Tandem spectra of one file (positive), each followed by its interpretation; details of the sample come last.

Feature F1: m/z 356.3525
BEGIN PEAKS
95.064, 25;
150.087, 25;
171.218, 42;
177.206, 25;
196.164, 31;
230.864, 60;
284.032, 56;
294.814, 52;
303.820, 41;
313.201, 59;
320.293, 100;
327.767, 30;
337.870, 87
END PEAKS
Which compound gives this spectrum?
The ion is C22H46NO2+. This scan alone may not settle the call. Much of the strong signal is not assigned to this ion. Observed at 2128 s.

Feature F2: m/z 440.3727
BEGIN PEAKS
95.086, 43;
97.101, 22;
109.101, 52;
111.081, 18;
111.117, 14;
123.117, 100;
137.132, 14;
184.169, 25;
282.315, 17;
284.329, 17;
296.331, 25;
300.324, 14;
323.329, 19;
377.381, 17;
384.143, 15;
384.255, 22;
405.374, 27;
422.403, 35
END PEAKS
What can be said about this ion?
Tentative composition C26H50NO4+. (p = 0.80). Observed at 2145 s.
Peak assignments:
m/z 95.086 C7H11+
m/z 97.101 C7H13+
m/z 109.101 C8H13+
m/z 111.081 C7H11O+
m/z 111.117 C8H15+
m/z 123.117 C9H15+
m/z 137.132 C10H17+
m/z 184.169 C11H22NO+
m/z 282.315 C19H40N+ loss of C7H10O4
m/z 296.331 C20H42N+ loss of C6H8O4
m/z 323.329 C22H43O+ loss of C4H7NO3

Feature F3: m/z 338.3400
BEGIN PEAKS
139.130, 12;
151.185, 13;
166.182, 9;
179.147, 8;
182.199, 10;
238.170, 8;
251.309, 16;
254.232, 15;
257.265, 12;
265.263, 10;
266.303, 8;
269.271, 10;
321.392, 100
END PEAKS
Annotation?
Tentative composition C22H44NO+. This scan alone may not settle the call. Much of the strong signal is not assigned to this ion. Observed at 2136 s.

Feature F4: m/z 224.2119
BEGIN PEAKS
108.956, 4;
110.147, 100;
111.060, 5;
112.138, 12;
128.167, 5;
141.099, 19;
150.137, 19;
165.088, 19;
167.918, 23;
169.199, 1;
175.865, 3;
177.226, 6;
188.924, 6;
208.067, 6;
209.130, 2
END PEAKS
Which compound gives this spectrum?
Tentative composition C13H26N3+. This scan alone may not settle the call. Much of the strong signal is not assigned to this ion. Observed at 2113 s.

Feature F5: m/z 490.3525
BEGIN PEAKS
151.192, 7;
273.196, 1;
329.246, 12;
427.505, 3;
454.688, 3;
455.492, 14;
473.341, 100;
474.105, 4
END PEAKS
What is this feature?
Tentative composition C29H48NO5+. This scan alone may not settle the call. Much of the strong signal is not assigned to this ion. Observed at 2114 s.

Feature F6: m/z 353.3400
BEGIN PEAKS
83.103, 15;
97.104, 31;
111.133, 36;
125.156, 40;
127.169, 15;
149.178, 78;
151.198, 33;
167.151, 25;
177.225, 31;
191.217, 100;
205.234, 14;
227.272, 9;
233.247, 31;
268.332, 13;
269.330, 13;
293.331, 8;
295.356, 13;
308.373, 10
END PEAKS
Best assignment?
The ion is C23H45O2+. This scan alone may not settle the call. Much of the strong signal is not assigned to this ion. Observed at 2130 s.

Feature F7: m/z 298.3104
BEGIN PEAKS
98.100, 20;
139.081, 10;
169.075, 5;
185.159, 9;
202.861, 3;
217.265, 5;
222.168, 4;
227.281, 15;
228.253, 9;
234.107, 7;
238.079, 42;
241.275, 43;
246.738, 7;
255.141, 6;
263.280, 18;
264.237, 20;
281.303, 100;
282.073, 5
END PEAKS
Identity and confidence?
Tentative composition C19H40NO+. Much of the strong signal is not assigned to this ion. Observed at 2123 s.

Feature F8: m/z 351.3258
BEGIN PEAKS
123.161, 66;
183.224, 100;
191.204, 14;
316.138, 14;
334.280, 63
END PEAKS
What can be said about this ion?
The ion is C23H43O2+. This scan alone may not settle the call. Much of the strong signal is not assigned to this ion. Observed at 2137 s.

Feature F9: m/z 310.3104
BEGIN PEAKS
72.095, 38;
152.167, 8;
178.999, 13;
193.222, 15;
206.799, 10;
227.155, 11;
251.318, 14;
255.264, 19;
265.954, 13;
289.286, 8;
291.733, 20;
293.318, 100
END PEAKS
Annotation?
Tentative composition C20H40NO+. This scan alone may not settle the call. Much of the strong signal is not assigned to this ion. Observed at 2101 s.

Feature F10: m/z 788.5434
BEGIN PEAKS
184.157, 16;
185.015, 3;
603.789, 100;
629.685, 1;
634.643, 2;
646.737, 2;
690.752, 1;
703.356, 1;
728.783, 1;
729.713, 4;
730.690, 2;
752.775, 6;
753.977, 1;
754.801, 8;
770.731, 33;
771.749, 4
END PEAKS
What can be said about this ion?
Tentative composition C42H79NO10P+. Much of the strong signal is not assigned to this ion. Observed at 2097 s.

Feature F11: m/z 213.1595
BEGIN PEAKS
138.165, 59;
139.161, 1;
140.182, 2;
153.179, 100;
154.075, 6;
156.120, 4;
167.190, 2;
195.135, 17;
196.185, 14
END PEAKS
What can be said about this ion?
Tentative composition C11H21N2O2+. This scan alone may not settle the call. Much of the strong signal is not assigned to this ion. Observed at 2144 s.

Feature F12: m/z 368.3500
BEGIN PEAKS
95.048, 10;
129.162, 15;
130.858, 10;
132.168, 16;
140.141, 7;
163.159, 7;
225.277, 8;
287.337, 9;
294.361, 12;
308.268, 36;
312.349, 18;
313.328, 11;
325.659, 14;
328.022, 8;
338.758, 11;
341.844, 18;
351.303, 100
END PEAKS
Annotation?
Tentative composition C23H46NO2+. This scan alone may not settle the call. Observed at 2102 s.

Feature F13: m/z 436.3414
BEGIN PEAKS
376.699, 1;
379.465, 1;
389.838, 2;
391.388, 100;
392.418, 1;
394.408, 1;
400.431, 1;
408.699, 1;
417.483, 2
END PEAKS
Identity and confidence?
Tentative composition C26H46NO4+. Much of the strong signal is not assigned to this ion. Observed at 2151 s.

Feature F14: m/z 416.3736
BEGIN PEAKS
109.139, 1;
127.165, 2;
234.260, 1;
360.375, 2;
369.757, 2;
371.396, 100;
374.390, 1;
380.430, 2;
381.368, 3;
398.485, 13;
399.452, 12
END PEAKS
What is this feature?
Tentative composition C24H50NO4+. This scan alone may not settle the call. Much of the strong signal is not assigned to this ion. Observed at 2107 s.

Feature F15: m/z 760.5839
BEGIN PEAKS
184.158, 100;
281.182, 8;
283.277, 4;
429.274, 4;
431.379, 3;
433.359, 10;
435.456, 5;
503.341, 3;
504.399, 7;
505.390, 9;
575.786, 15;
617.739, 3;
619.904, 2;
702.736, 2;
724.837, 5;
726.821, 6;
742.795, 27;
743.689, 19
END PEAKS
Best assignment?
The ion is C42H83NO8P+. This scan alone may not settle the call. Much of the strong signal is not assigned to this ion. Observed at 2104 s.

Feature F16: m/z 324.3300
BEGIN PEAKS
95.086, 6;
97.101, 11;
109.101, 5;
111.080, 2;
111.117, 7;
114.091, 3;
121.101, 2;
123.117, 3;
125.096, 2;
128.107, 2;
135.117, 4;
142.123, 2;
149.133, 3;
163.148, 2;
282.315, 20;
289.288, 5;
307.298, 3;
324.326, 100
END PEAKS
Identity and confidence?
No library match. Formula: undetermined. By mass alone: 123.117 C9H15+, 121.101 C9H13+, 111.117 C8H15+, 109.101 C8H13+, 97.101 C7H13+, 95.086 C7H11+. Observed at 2118 s.

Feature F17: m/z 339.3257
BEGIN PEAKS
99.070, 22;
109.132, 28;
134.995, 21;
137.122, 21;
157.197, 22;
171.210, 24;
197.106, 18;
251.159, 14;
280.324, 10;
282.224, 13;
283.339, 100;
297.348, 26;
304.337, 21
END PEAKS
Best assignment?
The ion is C22H43O2+. This scan alone may not settle the call. Much of the strong signal is not assigned to this ion. Observed at 2098 s.

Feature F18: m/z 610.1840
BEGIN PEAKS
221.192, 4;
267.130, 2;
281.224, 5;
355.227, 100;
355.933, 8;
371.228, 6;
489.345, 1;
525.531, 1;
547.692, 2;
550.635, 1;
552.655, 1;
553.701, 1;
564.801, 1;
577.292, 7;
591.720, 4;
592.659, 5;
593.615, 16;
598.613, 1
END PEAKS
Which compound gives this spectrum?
Likely siloxane background ion. This scan alone may not settle the call. (p = 0.93). Observed at 2119 s.

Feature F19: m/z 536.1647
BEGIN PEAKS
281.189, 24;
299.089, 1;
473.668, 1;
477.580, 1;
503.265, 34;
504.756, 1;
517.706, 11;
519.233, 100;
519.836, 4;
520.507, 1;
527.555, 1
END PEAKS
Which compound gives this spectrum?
Likely siloxane background ion. This scan alone may not settle the call. (p = 0.93). Observed at 2134 s.

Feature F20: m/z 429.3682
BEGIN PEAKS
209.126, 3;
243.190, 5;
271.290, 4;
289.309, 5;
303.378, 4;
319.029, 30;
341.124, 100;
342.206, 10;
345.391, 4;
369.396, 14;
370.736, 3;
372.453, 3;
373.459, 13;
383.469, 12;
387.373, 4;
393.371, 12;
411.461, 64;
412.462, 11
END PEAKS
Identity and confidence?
Tentative composition C27H50NaO2+. Another ion of the same compound would help confirm this. Much of the strong signal is not assigned to this ion. Observed at 2112 s.

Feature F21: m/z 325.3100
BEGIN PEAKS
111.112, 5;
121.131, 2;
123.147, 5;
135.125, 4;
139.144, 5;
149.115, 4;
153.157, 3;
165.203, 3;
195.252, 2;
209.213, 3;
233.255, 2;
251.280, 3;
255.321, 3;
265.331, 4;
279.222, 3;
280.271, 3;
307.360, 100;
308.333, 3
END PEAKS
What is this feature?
The ion is C21H41O2+. This scan alone may not settle the call. Much of the strong signal is not assigned to this ion. Observed at 2102 s.

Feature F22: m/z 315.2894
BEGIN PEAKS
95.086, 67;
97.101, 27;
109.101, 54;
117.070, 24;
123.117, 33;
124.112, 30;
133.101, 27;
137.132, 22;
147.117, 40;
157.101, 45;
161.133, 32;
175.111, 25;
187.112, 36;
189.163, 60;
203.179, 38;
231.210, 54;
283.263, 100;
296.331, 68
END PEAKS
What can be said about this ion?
Ion C19H39O3+, likely [M+H]+ of C19H38O3; structure open. (p = 0.89). Observed at 2152 s.
Candidates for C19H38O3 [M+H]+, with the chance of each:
2-methoxyethyl hexadecanoate, CCCCCCCCCCCCCCCC(=O)OCCOC (0.35)
not listed (0.65)
Peak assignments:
m/z 95.086 C7H11+
m/z 97.101 C7H13+
m/z 109.101 C8H13+
m/z 123.117 C9H15+ loss of C10H24O3
m/z 133.101 C10H13+ loss of C9H26O3
m/z 137.132 C10H17+ loss of C9H22O3
m/z 147.117 C11H15+ loss of C8H24O3
m/z 161.133 C12H17+ loss of C7H22O3
m/z 231.210 C17H27+ loss of C2H12O3
m/z 283.263 C18H35O2+ loss of CH4O

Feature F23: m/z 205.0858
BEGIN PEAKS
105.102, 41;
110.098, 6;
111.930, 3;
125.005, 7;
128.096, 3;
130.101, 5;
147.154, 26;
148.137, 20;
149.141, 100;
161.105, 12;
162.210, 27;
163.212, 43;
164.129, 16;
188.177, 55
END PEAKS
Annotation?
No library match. Formula: undetermined. Observed at 2100 s.

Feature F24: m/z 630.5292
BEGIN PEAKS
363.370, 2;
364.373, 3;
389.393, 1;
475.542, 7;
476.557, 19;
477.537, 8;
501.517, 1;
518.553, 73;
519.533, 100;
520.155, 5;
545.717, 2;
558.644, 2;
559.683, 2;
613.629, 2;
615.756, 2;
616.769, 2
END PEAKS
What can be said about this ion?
Likely inorganic or metal-containing ion. This scan alone may not settle the call. (p = 0.78). Observed at 2122 s.

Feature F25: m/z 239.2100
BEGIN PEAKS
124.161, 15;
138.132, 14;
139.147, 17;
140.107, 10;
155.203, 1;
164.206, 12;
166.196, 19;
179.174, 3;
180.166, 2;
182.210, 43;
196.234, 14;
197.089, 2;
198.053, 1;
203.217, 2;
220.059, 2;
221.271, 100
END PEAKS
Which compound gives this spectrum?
The ion is C14H27N2O+. This scan alone may not settle the call. Much of the strong signal is not assigned to this ion. Observed at 2115 s.

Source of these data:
Organism: Homo sapiens
Acquired on: LTQ Orbitrap Velos
Method: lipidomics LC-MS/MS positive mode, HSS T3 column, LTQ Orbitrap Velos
Material: primary human airway epithelial cells
Time: 0 h
Treatment: mock infection
Study: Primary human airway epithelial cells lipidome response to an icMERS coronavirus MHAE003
